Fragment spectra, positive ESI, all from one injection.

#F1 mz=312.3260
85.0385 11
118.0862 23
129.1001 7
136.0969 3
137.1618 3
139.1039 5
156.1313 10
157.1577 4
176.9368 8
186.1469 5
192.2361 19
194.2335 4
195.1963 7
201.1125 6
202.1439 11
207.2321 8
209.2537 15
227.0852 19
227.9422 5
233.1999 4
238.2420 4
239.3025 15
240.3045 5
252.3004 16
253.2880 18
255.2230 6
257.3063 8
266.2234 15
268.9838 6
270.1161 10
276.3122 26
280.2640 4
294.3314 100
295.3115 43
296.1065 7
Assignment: Tentative composition C20H42NO+. Some main peaks are unassigned, so the spectrum may be mixed. Eluted at 42.9 min.

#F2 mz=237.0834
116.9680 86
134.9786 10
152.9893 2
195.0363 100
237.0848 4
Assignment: Likely calcium adduct ion: CaC8H21O3S+. Eluted at 43.0 min.

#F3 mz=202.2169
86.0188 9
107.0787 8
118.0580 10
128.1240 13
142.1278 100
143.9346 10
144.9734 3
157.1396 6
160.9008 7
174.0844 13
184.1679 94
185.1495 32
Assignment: Tentative composition C12H28NO+. Some main peaks are unassigned, so the spectrum may be mixed. Eluted at 43.1 min.

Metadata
Organism: Homo sapiens
Acquired on: LTQ Orbitrap Velos
Time: 24 h
Material: primary lung fibroblasts
Treatment: mock infection (no virus)
Method: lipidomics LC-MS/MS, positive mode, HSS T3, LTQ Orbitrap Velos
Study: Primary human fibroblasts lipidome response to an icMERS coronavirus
